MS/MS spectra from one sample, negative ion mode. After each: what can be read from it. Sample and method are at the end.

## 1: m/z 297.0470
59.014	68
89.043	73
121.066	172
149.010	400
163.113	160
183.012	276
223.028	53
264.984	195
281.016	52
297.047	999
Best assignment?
Low-mass fragments fit 59.014 C2H3O2-. No confident formula. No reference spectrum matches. Energy setting: 27.5.

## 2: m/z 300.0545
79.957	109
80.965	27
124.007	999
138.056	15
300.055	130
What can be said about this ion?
Ion C12H14NO6S-, likely [M-H]- of C12H15NO6S; structure open. Energy setting: 27.5.
Peak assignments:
124.007 = C2H6NO3S-
300.055 = C12H14NO6S- precursor

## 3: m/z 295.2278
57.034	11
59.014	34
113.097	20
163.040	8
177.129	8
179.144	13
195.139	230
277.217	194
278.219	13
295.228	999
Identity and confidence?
Tentatively the lipid FA 18:2;O (C18H32O3, [M-H]-). Energy setting: 27.5.
Peak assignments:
57.034 = C3H5O-
59.014 = C2H3O2-
113.097 = C7H13O-
179.144 = C12H19O-
195.139 = C12H19O2-
277.217 = C18H29O2-
295.228 = C18H31O3- precursor

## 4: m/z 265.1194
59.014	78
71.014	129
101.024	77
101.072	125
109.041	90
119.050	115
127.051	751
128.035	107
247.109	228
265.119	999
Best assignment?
Tentatively gamma-glutamyltyramine, NC(CCC(=O)NCCc1ccc(O)cc1)C(=O)O (C13H18N2O4, [M-H]-). Likely class: Carboxylic acids and derivatives. Energy setting: 27.5.
Candidates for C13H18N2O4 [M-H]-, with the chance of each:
gamma-glutamyltyramine, NC(CCC(=O)NCCc1ccc(O)cc1)C(=O)O, p=0.65
NC(CCC(=O)O)C(=O)NC1CCCc2occc21, p=0.03
none of these, p=0.32
Peak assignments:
59.014 = C2H3O2-
71.014 = C3H3O2-
101.024 = C4H5O3-
101.072 = C4H9N2O-
109.041 = C5H5N2O-
119.050 = C8H7O-
127.051 = C5H7N2O2-
128.035 = C5H6NO3-
247.109 = C13H15N2O3-
265.119 = C13H17N2O4- precursor

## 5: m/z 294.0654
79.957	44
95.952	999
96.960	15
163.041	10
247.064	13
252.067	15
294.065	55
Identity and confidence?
Formula candidates: C10H16NO7S- (86% of fragment height). Top candidate: [M-H]- of C10H17NO7S. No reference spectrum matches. Energy setting: 27.5.

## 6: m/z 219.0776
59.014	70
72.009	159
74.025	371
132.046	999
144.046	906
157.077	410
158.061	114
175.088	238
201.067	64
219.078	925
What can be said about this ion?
Tentatively Oxindolylalanine, NC(CC1C(=O)Nc2ccccc21)C(=O)O (C11H12N2O3, [M-H]-). Likely class: Indoles and derivatives. Energy setting: 27.5.
Candidates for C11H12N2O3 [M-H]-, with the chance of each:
Oxindolylalanine, NC(CC1C(=O)Nc2ccccc21)C(=O)O, p=0.57
2-amino-3-(3-hydroxyindol-3-yl)propanoic acid, NC(CC1(O)C=Nc2ccccc21)C(=O)O, p=0.04
O=C(O)C1CC2c3ccccc3NOC2N1, p=0.03
none of these, p=0.36
Peak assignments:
59.014 = C2H3O2-
72.009 = C2H2NO2-
74.025 = C2H4NO2-
132.046 = C8H6NO-
144.046 = C9H6NO-
157.077 = C10H9N2-
158.061 = C10H8NO-
175.088 = C10H11N2O-
201.067 = C11H9N2O2-
219.078 = C11H11N2O3- precursor

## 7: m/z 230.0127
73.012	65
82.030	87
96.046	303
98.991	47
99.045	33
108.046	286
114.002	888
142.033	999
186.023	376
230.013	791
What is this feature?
Tentatively O=C(O)C1CSC2(C(=O)O)CCC(=O)N12 (C8H9NO5S, [M-H]-). Likely class: Carboxylic acids and derivatives. Energy setting: 27.5.
Candidates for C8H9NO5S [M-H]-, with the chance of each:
O=C(O)C1CSC2(C(=O)O)CCC(=O)N12, p=0.54
none of these, p=0.46
Peak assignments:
73.012 = C3H5S-
82.030 = C4H4NO-
96.046 = C5H6NO-
98.991 = C4H3OS-
108.046 = C6H6NO-
114.002 = C4H4NOS-
142.033 = C6H8NOS-
186.023 = C7H8NO3S-
230.013 = C8H8NO5S- precursor

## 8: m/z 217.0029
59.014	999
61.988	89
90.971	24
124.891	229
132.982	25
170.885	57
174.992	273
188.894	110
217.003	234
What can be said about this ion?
Losses from the precursor: C2H2O to 174.992. Low-mass fragments fit 59.014 C2H3O2-. No confident formula. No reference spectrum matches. Energy setting: 27.5.

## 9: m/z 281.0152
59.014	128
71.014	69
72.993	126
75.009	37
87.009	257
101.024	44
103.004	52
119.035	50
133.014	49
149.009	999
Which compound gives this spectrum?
Ion C8H9O11-, likely [M-H]- of C8H10O11; structure open. Energy setting: 27.5.
Candidates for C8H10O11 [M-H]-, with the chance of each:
O=C(O)C(O)C(O)C(=O)OC(=O)C(O)C(O)C(=O)O, p=0.10
O=C(O)C(O)C(O)C(=O)OC(C(=O)O)C(O)C(=O)O (in silico), p=0.09
O=C(O)CC(O)(O)C(=O)OC(C(=O)O)C(O)C(=O)O, p=0.03
none of these, p=0.78
Peak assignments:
59.014 = C2H3O2-
71.014 = C3H3O2-
72.993 = C2HO3-
87.009 = C3H3O3-
101.024 = C4H5O3-
103.004 = C3H3O4-
119.035 = C4H7O4-
133.014 = C4H5O5-
149.009 = C4H5O6-

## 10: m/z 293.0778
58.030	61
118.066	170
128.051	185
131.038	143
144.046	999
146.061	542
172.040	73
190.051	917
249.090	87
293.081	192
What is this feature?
Ion C13H13N2O6-, likely [M-H]- of C13H14N2O6; structure open. Energy setting: 27.5.
Candidates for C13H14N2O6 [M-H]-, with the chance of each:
CC(=O)C(=O)OOC(=O)C(N)CC(=O)c1ccccc1N, p=0.11
none of these, p=0.89
Peak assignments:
58.030 = C2H4NO-
118.066 = C8H8N-
128.051 = C9H6N-
131.038 = C8H5NO-•
144.046 = C9H6NO-
146.061 = C9H8NO-
172.040 = C10H6NO2-
190.051 = C10H8NO3-
293.081 = C13H13N2O6- precursor

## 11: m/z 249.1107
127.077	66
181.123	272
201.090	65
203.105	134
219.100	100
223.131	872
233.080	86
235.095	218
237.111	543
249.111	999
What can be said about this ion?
Losses from the precursor: CH2O to 219.100, CH2O2 to 203.105. Low-mass fragments fit 127.077 C7H11O2-. No confident formula. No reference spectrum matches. Energy setting: 27.5.

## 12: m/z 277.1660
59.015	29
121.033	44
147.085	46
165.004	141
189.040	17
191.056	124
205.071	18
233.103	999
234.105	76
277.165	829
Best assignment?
Formula candidates: C13H25O6- (42% of fragment height). Top candidate: [M-H]- of C13H26O6. Assuming C13H25O6-: assigned ions: 233.103 C10H17O6-, 191.056 C7H11O6-. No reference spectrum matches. Energy setting: 27.5.

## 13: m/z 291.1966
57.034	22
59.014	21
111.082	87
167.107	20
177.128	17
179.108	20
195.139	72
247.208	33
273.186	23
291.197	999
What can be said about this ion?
Ion C18H27O3-, likely [M-H]- of C18H28O3; structure open. Likely class: Fatty Acyls. Energy setting: 27.5.
Peak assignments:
57.034 = C3H5O-
59.014 = C2H3O2-
111.082 = C7H11O-
167.107 = C10H15O2-
177.128 = C12H17O-
179.108 = C11H15O2-
195.139 = C12H19O2-
247.208 = C17H27O-
273.186 = C18H25O2-
291.197 = C18H27O3- precursor

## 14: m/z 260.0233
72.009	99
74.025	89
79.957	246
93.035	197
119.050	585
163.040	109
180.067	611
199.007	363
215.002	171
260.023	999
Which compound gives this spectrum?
Likely tyrosine O-sulfate, NC(Cc1ccc(OS(=O)(=O)O)cc1)C(=O)O (C9H11NO6S, [M-H]-). Likely class: Carboxylic acids and derivatives. Energy setting: 27.5.
Candidates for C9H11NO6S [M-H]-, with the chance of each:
tyrosine O-sulfate, NC(Cc1ccc(OS(=O)(=O)O)cc1)C(=O)O, p=0.77
none of these, p=0.23
Peak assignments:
72.009 = C2H2NO2-
74.025 = C2H4NO2- glycinate
93.035 = C6H5O-
119.050 = C8H7O-
163.040 = C9H7O3-
180.067 = C9H10NO3- (*Oc1ccc(CC(N)C(=O)O)cc1)
199.007 = C8H7O4S-
215.002 = C8H7O5S-
260.023 = C9H10NO6S- precursor

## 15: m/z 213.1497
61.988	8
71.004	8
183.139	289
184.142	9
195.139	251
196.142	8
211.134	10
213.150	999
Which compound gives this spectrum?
Ion C12H21O3-, likely [M-H]- of C12H22O3; structure open. Energy setting: 27.5.
Peak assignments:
183.139 = C11H19O2-
195.139 = C12H19O2-
213.150 = C12H21O3- precursor

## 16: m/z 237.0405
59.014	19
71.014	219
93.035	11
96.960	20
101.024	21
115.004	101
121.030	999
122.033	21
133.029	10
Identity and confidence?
Tentatively 2-(benzoyloxy)butanedioic acid, O=C(O)CC(OC(=O)c1ccccc1)C(=O)O (C11H10O6, [M-H]-). Energy setting: 27.5.
Candidates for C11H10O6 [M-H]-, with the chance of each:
2-(benzoyloxy)butanedioic acid, O=C(O)CC(OC(=O)c1ccccc1)C(=O)O, p=0.70
none of these, p=0.30
Peak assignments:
71.014 = C3H3O2-
115.004 = C4H3O4-
121.030 = C7H5O2-

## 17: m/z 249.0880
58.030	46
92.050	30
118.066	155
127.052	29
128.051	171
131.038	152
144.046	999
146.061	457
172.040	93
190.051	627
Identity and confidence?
Likely 2-acetamido-4-(2-aminophenyl)-4-oxobutanoic acid, CC(=O)NC(CC(=O)c1ccccc1N)C(=O)O (C12H14N2O4, [M-H]-). Likely class: Organooxygen compounds. Energy setting: 27.5.
Candidates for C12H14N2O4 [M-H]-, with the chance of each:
2-acetamido-4-(2-aminophenyl)-4-oxobutanoic acid, CC(=O)NC(CC(=O)c1ccccc1N)C(=O)O, p=0.83
none of these, p=0.17
Peak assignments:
58.030 = C2H4NO-
118.066 = C8H8N-
128.051 = C9H6N-
131.038 = C8H5NO-•
144.046 = C9H6NO-
146.061 = C9H8NO-
172.040 = C10H6NO2-
190.051 = C10H8NO3- (*C(CC(=O)c1ccccc1N)C(=O)O)

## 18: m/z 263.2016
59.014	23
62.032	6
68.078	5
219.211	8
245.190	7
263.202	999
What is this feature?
Tentatively the lipid FA 17:3 (C17H28O2, [M-H]-). Energy setting: 27.5.
Peak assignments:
59.014 = C2H3O2-
219.211 = C16H27-
263.202 = C17H27O2- precursor

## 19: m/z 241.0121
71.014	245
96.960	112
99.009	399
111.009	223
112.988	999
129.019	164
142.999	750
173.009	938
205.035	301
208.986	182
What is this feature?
Losses from the precursor: CH4O to 208.986. Formula candidates: C6H10O8P- (88% of fragment height); C7H10ClO7- (94% of fragment height). Top candidate: [M-H]- of C6H11O8P. Assuming C6H10O8P-: peaks explained: 208.986 C5H6O7P-, 142.999 C5H3O5-, 129.019 C5H5O4-, 112.988 C4HO4-, 111.009 C5H3O3-, 99.009 C4H3O3-, 71.014 C3H3O2-. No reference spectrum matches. Energy setting: 27.5.

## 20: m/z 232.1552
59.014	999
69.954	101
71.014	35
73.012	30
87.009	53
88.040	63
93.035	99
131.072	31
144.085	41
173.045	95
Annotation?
Ion C11H22NO4-, likely [M-H]- of C11H23NO4; structure open. Energy setting: 27.5.
Peak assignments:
59.014 = C2H3O2-
87.009 = C3H3O3-
88.040 = C3H6NO2-
93.035 = C6H5O-

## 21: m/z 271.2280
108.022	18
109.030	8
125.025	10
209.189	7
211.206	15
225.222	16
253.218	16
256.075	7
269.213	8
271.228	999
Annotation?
Ion formula C16H31O3-; adduct and structure open. Energy setting: 27.5.

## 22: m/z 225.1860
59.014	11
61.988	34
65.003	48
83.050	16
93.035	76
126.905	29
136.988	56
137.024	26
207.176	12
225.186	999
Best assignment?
Best ion formula, uncertain: C14H25O2-. Energy setting: 27.5.
Peak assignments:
59.014 = C2H3O2-
65.003 = C4HO-
83.050 = C5H7O-
93.035 = C6H5O-
207.176 = C14H23O-
225.186 = C14H25O2- precursor

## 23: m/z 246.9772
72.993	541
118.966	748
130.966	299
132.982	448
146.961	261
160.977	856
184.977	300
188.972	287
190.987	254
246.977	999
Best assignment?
Likely inorganic or metal-containing ion. Energy setting: 27.5.

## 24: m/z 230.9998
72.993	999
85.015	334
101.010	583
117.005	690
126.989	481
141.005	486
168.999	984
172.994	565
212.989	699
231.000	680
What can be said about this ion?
Losses from the precursor: H2O to 212.989. No confident formula. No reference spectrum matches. Energy setting: 27.5.

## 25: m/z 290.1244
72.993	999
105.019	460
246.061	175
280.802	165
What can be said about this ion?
Best ion formula, uncertain: C12H20NO7-. Energy setting: 27.5.
Peak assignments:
72.993 = C2HO3-
105.019 = C3H5O4-

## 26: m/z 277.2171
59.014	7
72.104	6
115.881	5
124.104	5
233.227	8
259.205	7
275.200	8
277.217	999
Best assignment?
Ion formula C18H29O2-; adduct and structure open. Energy setting: 27.5.

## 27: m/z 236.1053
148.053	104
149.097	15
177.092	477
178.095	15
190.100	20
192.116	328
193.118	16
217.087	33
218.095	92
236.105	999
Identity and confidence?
Losses from the precursor: H2O to 218.095, CO2 to 192.116. No confident formula. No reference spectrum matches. Energy setting: 27.5.

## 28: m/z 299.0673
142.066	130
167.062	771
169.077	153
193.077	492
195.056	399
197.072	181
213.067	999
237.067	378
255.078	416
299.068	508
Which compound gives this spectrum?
Ion C15H11N2O5-, likely [M-H]- of C15H12N2O5; structure open. Energy setting: 27.5.
Peak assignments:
142.066 = C10H8N-
167.062 = C11H7N2-
169.077 = C11H9N2-
193.077 = C13H9N2-
195.056 = C12H7N2O-
197.072 = C12H9N2O-
213.067 = C12H9N2O2-
237.067 = C14H9N2O2-
255.078 = C14H11N2O3-
299.068 = C15H11N2O5- precursor

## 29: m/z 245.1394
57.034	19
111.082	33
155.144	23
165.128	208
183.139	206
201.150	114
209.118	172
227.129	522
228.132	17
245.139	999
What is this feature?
Tentatively 5-hydroxydodecanedioic acid, O=C(O)CCCCCCC(O)CCCC(=O)O or a related isomer (C12H22O5, [M-H]-). Energy setting: 27.5.
Candidates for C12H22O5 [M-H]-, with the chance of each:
5-hydroxydodecanedioic acid, O=C(O)CCCCCCC(O)CCCC(=O)O, p=0.20
6-hydroxydodecanedioic acid, O=C(O)CCCCCC(O)CCCCC(=O)O, p=0.16
4-hydroxydodecanedioic acid, O=C(O)CCCCCCCC(O)CCC(=O)O (in silico), p=0.06
none of these, p=0.58
Peak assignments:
111.082 = C7H11O-
155.144 = C10H19O-
165.128 = C11H17O-
183.139 = C11H19O2-
201.150 = C11H21O3-
209.118 = C12H17O3-
227.129 = C12H19O4-
245.139 = C12H21O5- precursor

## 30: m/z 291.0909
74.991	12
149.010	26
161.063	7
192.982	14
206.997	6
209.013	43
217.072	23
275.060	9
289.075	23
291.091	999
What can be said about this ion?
Formula candidates: C12H19O6S- (93% of fragment height). Top candidate: [M-H]- of C12H20O6S. Assuming C12H19O6S-: main product ions: 275.060 C11H15O6S-, 217.072 C9H13O6-, 209.013 C6H9O6S-, 206.997 C6H7O6S-, 192.982 C5H5O6S-, 161.063 C7H13O2S-, 149.010 C4H5O6-, 74.991 C2H3OS-. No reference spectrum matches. Energy setting: 27.5.

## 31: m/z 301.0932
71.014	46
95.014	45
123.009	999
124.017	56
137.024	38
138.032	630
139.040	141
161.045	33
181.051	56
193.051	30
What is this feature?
Tentatively Tachioside, COc1cc(OC2OC(CO)C(O)C(O)C2O)ccc1O or a related isomer (C13H18O8, [M-H]-). Likely class: Organooxygen compounds. Energy setting: 27.5.
Candidates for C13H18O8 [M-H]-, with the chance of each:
Tachioside, COc1cc(OC2OC(CO)C(O)C(O)C2O)ccc1O, p=0.18
Methoxybenzenediol + O-Hex, COc1cc(O)ccc1OC1OC(CO)C(O)C(O)C1O, p=0.05
none of these, p=0.77
Peak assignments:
71.014 = C3H3O2-
95.014 = C5H3O2-
138.032 = C7H6O3-•
139.040 = C7H7O3-
181.051 = C9H9O4-

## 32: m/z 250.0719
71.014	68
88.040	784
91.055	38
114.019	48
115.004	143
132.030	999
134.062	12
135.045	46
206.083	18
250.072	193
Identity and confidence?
Likely Phenylacetylaspartic acid, O=C(O)CC(NC(=O)Cc1ccccc1)C(=O)O (C12H13NO5, [M-H]-). Likely class: Carboxylic acids and derivatives. Energy setting: 27.5.
Candidates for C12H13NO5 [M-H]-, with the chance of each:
Phenylacetylaspartic acid, O=C(O)CC(NC(=O)Cc1ccccc1)C(=O)O, p=0.85
none of these, p=0.15
Peak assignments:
71.014 = C3H3O2-
88.040 = C3H6NO2-
114.019 = C4H4NO3-
115.004 = C4H3O4- (*C(CC(=O)O)C(=O)O)
132.030 = C4H6NO4- (*NC(CC(=O)O)C(=O)O)
135.045 = C8H7O2-
250.072 = C12H12NO5- precursor

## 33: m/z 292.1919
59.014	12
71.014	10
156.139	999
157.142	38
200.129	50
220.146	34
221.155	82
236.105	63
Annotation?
Likely Nonivamide, CCCCCCCCC(=O)NCc1ccc(O)c(OC)c1 (C17H27NO3, [M-H]-). Likely class: Phenols. Energy setting: 27.5.
Candidates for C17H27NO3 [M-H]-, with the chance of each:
Nonivamide, CCCCCCCCC(=O)NCc1ccc(O)c(OC)c1, p=0.74
Nordihydrocapsaicin, COc1cc(CNC(=O)CCCCCC(C)C)ccc1O, p=0.16
none of these, p=0.10
Peak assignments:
156.139 = C9H18NO- (*NC(=O)CCCCCCCC)
200.129 = C10H18NO3-
221.155 = C14H21O2-

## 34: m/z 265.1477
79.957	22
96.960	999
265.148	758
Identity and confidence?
[M-H]- of C12H26O4S; probably Dodecyl sulfate, CCCCCCCCCCCCOS(=O)(=O)O or a near isomer. Likely class: Organic sulfuric acids and derivatives. Energy setting: 27.5.
Candidates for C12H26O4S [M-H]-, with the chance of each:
Dodecyl sulfate, CCCCCCCCCCCCOS(=O)(=O)O, p=0.71
none of these, p=0.29
Peak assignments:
96.960 = HO4S-
265.148 = C12H25O4S- precursor

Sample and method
Species named by the depositors: Tamarindus indica
Instrument: Q Exactive
Dataset: Reference metabolome of Tamarindus indica, several tissues, redundant spectra removed
